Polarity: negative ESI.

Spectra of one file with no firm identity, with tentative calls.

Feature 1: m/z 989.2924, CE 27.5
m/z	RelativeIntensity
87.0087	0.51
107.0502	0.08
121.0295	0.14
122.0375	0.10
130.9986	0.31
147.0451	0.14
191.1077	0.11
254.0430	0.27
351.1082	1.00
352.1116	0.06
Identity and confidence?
Low-mass fragments fit 107.0502 C7H7O-, 87.0087 C3H3O3-.

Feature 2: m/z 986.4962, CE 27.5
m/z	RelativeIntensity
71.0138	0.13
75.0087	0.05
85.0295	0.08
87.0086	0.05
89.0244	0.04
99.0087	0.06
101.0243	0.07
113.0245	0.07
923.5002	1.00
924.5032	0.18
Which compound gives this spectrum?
Ion formula probably C48H76NO20-.

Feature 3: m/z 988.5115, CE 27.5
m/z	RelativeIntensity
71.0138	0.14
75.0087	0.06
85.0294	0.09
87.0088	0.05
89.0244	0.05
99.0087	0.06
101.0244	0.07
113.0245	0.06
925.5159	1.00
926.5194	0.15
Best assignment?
Low-mass fragments fit 113.0245 C5H5O3-, 101.0244 C4H5O3-, 99.0087 C4H3O3-, 85.0294 C4H5O2-, 75.0087 C2H3O3-, 71.0138 C3H3O2-.

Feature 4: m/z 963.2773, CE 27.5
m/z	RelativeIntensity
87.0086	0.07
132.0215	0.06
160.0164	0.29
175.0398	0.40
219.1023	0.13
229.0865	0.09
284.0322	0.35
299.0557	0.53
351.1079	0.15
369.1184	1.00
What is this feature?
Ion formula probably C44H51O24-.
Annotated peaks: m/z 369.1184 C17H21O9-; m/z 351.1079 C17H19O8-; m/z 299.0557 C16H11O6-; m/z 284.0322 C15H8O6-•; m/z 229.0865 C14H13O3-; m/z 219.1023 C13H15O3-; m/z 175.0398 C10H7O3-; m/z 87.0086 C3H3O3-

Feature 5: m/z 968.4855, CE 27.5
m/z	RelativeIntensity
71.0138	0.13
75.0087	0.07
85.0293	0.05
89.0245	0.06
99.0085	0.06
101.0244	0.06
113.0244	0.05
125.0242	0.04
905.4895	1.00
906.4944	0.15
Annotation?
Ion formula probably C48H74NO19-.

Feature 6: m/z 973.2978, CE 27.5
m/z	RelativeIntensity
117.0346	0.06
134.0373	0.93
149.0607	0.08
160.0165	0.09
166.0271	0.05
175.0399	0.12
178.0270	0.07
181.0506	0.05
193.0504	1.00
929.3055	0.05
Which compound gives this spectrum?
Ion formula probably C46H53O23-.
Annotated peaks: m/z 193.0504 C10H9O4-; m/z 181.0506 C9H9O4-; m/z 175.0399 C10H7O3-; m/z 149.0607 C9H9O2-; m/z 134.0373 C8H6O2-•; m/z 117.0346 C8H5O-

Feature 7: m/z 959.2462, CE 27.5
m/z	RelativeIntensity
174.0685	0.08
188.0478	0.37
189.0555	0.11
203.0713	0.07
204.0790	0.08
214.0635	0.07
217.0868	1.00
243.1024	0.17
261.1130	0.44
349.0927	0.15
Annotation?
Ion formula probably C44H47O24-.
Annotated peaks: m/z 349.0927 C17H17O8-; m/z 261.1130 C15H17O4-; m/z 243.1024 C15H15O3-; m/z 217.0868 C13H13O3-; m/z 203.0713 C12H11O3-; m/z 189.0555 C11H9O3-; m/z 188.0478 C11H8O3-•

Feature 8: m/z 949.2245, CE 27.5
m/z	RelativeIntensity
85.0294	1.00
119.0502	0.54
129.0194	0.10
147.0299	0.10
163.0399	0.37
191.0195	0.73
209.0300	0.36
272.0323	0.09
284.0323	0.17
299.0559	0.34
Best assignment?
C42H45O25-; most likely C42H46O25 as [M-H]-. No structure assigned.
Annotated peaks: m/z 299.0559 C16H11O6-; m/z 284.0323 C15H8O6-•; m/z 209.0300 C6H9O8-; m/z 191.0195 C6H7O7-; m/z 163.0399 C9H7O3-; m/z 147.0299 C5H7O5-; m/z 129.0194 C5H5O4-; m/z 119.0502 C8H7O-; m/z 85.0294 C4H5O2-

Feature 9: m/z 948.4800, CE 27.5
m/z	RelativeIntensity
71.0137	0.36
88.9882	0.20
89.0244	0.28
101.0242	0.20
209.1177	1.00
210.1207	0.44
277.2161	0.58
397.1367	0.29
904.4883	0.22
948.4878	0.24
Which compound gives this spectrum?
Low-mass fragments fit 101.0242 C4H5O3-, 89.0244 C3H5O3-, 71.0137 C3H3O2-. Possible markers: 89.0244 (lactate).

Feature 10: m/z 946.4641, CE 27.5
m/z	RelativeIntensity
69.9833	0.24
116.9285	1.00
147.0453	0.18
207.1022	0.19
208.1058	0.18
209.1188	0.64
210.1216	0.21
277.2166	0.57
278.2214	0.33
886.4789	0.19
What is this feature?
No confident match or formula.

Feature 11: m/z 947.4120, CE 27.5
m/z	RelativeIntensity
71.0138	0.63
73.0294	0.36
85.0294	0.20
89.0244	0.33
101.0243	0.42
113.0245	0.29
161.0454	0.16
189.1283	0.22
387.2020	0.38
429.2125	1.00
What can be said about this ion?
Ion formula probably C44H67O22-.
Annotated peaks: m/z 429.2125 C21H33O9-; m/z 387.2020 C19H31O8-; m/z 189.1283 C13H17O-; m/z 161.0454 C6H9O5-; m/z 113.0245 C5H5O3-; m/z 101.0243 C4H5O3-; m/z 89.0244 C3H5O3-; m/z 85.0294 C4H5O2-; m/z 73.0294 C3H5O2-; m/z 71.0138 C3H3O2-

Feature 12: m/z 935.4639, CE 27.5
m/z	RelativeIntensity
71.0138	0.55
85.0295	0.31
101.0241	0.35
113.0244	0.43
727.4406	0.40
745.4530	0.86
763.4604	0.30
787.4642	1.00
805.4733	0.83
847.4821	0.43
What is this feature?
Low-mass fragments fit 113.0244 C5H5O3-, 101.0241 C4H5O3-, 85.0295 C4H5O2-, 71.0138 C3H3O2-. Possible markers: 113.0244 (hexuronic acid or hexose fragment).

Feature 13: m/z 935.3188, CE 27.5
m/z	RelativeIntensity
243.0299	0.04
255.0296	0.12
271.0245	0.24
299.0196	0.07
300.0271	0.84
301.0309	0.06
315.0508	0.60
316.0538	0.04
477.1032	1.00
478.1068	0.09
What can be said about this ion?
Ion formula probably C44H55O22-.
Annotated peaks: m/z 477.1032 C22H21O12-; m/z 315.0508 C16H11O7-; m/z 300.0271 C15H8O7-•

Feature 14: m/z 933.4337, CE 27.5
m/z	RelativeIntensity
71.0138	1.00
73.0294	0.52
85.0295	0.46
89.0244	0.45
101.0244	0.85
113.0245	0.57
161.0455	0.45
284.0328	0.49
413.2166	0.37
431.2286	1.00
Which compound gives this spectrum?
Ion formula probably C44H69O21-.
Annotated peaks: m/z 431.2286 C21H35O9-; m/z 284.0328 C15H8O6-•; m/z 161.0455 C6H9O5-; m/z 113.0245 C5H5O3-; m/z 101.0244 C4H5O3-; m/z 89.0244 C3H5O3-; m/z 85.0295 C4H5O2-; m/z 73.0294 C3H5O2-; m/z 71.0138 C3H3O2-

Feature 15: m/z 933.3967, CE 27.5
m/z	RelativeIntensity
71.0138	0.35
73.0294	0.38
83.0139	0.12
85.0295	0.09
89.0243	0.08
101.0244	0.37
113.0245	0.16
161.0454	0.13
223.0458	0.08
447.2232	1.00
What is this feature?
Ion formula probably C43H65O22-.
Candidates for C42H64O20 [M+HCOO]-, with the chance of each: 0.14 COC1C(O)C(OC2CCC3(C(=O)O)C(CCC4C3CCC3(C)C(C5=CC(=O)OC5)CCC43O)C2)OC(C)C1OC1OC(COC2OC(CO)C(O)C(O)C2O)C(O)C(O)C1O; 0.04 COC1CC(OC2CCC3(C=O)C4CCC5(C)C(C6=CC(=O)OC6)C(O)CC5(O)C4CCC3(O)C2)OC(C)C1OC1OC(COC2OC(CO)C(O)C(O)C2O)C(O)C(O)C1O; 0.82 not listed
Annotated peaks: m/z 447.2232 C21H35O10-; m/z 223.0458 C7H11O8-; m/z 161.0454 C6H9O5-; m/z 113.0245 C5H5O3-; m/z 101.0244 C4H5O3-; m/z 89.0243 C3H5O3-; m/z 85.0295 C4H5O2-; m/z 83.0139 C4H3O2-; m/z 73.0294 C3H5O2-; m/z 71.0138 C3H3O2-
